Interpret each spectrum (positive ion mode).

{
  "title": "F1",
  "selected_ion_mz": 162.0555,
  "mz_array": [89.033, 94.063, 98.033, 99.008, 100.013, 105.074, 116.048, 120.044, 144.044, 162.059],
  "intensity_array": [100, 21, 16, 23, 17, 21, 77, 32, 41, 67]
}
Precursor loses H2O to 144.044, C2H2O to 120.044, CH2O2 to 116.048. No formula scored well. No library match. RT 8.4 min.

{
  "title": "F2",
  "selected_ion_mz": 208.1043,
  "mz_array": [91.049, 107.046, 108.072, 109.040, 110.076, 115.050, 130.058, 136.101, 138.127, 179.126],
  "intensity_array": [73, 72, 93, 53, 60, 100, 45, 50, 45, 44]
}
No formula scored well. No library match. RT 8.5 min.

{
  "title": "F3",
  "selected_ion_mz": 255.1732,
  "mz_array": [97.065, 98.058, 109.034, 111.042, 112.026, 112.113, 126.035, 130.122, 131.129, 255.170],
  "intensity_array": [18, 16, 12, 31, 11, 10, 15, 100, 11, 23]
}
No formula scored well. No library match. RT 8.6 min.

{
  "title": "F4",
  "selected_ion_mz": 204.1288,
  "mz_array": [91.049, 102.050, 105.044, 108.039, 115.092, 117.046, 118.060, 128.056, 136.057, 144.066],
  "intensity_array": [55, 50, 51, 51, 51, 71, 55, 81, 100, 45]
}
No formula scored well. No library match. RT 8.7 min.

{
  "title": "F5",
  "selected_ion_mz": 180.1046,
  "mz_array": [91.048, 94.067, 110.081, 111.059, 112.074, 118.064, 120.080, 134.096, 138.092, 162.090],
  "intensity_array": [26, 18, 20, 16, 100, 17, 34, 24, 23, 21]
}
Precursor loses C2H2O to 138.092. No formula scored well. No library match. RT 8.7 min.

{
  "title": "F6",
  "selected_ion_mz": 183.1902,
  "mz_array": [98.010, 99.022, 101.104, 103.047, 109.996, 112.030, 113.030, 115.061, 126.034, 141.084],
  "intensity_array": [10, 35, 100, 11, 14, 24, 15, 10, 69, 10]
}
No formula scored well. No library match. RT 8.8 min.

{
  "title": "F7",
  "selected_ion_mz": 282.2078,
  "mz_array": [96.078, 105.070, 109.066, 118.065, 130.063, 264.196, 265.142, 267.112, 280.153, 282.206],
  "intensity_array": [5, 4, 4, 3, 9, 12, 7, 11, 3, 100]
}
Likely formula C16H27NO3 ([M+H]+, ion C16H28NO3+). RT 8.9 min.

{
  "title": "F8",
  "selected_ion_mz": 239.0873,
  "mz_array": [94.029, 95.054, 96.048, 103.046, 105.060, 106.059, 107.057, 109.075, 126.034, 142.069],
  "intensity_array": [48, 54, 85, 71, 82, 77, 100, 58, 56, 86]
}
No formula scored well. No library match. RT 9.0 min.

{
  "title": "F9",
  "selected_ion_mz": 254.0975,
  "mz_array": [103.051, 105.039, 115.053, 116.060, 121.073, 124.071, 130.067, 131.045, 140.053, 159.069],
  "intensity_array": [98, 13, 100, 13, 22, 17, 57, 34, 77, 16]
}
By mass alone: 115.053 C9H7+. No formula scored well. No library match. RT 9.0 min.

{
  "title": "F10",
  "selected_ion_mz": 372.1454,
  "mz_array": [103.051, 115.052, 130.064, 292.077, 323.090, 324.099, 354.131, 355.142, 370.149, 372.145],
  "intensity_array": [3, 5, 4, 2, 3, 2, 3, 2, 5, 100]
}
Precursor loses H2O to 354.131. By mass alone: 130.064 C9H8N+. No formula scored well. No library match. RT 9.0 min.

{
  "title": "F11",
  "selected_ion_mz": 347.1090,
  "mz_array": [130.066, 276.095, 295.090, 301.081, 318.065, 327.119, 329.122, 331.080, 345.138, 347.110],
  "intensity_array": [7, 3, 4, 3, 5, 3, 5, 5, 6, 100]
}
By mass alone: 130.066 C9H8N+. No formula scored well. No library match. RT 9.0 min.

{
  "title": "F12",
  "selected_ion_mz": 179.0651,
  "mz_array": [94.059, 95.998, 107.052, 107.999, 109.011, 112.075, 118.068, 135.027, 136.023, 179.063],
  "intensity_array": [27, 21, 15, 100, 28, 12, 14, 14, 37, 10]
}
No formula scored well. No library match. RT 9.0 min.

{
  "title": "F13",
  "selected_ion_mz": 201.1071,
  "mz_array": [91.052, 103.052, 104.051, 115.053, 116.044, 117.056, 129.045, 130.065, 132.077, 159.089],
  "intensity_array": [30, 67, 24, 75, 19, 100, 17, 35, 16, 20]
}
No formula scored well. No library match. RT 9.1 min.

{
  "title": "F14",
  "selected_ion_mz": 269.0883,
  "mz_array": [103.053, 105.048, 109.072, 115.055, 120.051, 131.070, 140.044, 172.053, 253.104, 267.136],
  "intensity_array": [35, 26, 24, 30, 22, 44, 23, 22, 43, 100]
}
Precursor loses C5H7NO3 to 140.044. By mass alone: 131.070 C6H11O3+, 115.055 C9H7+. No formula scored well. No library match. RT 9.1 min.

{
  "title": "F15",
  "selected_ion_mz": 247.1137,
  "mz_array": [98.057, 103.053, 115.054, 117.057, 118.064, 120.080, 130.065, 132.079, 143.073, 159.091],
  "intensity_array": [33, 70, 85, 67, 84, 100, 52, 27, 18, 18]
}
By mass alone: 120.080 C8H10N+, 115.054 C9H7+, 103.053 C8H7+. No formula scored well. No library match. RT 9.1 min.

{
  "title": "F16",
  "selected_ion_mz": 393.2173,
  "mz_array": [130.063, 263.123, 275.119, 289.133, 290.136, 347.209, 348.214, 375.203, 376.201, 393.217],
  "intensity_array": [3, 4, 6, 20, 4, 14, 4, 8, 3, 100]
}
Tentative composition C24H29N2O3+. RT 9.1 min.
Annotated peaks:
289.133 C19H17N2O+ loss of C5H12O2
347.209 C23H27N2O+ loss of CH2O2
375.203 C24H27N2O2+ loss of H2O
393.217 C24H29N2O3+ precursor

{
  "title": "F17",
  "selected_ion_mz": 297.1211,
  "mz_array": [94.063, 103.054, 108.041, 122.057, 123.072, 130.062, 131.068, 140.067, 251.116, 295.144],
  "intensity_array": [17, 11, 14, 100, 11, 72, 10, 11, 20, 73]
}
By mass alone: 103.054 C8H7+. No formula scored well. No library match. RT 9.2 min.

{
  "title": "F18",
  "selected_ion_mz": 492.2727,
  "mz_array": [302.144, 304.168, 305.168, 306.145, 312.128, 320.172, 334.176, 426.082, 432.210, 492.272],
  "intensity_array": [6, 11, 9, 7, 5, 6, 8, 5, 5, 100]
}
No formula scored well. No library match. RT 9.2 min.

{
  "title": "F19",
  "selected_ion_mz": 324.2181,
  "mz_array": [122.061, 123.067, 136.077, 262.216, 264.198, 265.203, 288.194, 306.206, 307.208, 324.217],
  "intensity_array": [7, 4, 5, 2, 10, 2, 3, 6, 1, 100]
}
Likely formula C18H29NO4 ([M+H]+, ion C18H30NO4+). RT 9.2 min.

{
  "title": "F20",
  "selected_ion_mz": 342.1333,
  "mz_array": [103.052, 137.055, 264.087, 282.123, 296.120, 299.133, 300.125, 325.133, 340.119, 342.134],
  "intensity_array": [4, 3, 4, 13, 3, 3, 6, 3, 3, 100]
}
No formula scored well. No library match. RT 9.3 min.

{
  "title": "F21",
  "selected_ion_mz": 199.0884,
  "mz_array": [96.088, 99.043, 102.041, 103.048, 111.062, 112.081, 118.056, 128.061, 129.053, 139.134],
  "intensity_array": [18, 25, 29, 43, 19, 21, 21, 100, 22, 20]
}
No formula scored well. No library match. RT 9.4 min.

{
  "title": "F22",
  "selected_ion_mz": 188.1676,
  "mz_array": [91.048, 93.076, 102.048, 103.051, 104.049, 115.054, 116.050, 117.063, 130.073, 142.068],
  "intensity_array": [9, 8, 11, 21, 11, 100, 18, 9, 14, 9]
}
No formula scored well. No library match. RT 9.5 min.

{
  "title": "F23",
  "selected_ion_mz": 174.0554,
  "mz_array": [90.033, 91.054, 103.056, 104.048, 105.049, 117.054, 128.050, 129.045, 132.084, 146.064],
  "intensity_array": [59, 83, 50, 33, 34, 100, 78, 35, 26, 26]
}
Likely formula C10H7NO2 ([M+H]+, ion C10H8NO2+). RT 9.5 min.

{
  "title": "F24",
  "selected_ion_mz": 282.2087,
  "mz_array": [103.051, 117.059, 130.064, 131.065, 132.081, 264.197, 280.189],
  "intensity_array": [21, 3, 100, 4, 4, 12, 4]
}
Precursor loses H2O to 264.197. Tentative formulas, best first: C16H28NO3+, score 0.77. The first would be C16H27NO3 as [M+H]+. If C16H28NO3+: fragments: 132.081 C9H10N+, 130.064 C9H8N+. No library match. RT 9.5 min.

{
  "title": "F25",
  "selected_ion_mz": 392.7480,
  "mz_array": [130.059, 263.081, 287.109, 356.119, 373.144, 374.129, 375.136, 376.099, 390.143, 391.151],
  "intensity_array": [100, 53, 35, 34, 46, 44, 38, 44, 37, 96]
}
No formula scored well. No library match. RT 9.5 min.

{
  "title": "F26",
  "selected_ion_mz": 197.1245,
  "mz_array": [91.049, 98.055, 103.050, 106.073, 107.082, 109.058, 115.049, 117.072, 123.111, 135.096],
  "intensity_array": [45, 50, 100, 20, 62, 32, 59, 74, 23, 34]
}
By mass alone: 103.050 C3H7N2O2+. No formula scored well. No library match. RT 9.7 min.

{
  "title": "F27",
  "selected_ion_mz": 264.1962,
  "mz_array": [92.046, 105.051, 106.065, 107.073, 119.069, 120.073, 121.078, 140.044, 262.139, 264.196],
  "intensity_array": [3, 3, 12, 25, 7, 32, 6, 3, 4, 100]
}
Tentative composition C16H26NO2+. RT 9.7 min.

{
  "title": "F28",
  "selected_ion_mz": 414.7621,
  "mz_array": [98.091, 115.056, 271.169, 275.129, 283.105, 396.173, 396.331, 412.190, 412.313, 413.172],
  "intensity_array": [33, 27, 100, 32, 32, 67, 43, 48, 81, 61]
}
No formula scored well. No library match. RT 9.7 min.

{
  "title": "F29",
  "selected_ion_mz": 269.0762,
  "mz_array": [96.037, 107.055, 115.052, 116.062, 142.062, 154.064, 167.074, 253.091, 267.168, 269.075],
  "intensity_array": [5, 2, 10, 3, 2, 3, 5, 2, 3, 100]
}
No formula scored well. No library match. RT 9.9 min.

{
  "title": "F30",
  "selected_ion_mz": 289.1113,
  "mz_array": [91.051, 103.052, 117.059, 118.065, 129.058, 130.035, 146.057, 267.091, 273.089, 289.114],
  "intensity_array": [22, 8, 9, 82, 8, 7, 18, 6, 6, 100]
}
By mass alone: 118.065 C8H8N+. No formula scored well. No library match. RT 9.9 min.

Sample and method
Sample origin: Bacteria (unidentified marine isolate)
Mass spectrometer: micrOTOF-Q II
Preparation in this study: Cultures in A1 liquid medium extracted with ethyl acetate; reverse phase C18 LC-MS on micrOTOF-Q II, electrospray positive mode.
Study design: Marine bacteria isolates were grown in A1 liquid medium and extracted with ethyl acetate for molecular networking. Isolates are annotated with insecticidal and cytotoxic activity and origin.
Extract: ethyl acetate
Material: bacterial culture extract
Setting: cnidarian-associated
Insecticidal activity class: C
Method: C18 reverse phase, ESI positive, micrOTOF-Q II
Medium: A1 liquid medium
Title: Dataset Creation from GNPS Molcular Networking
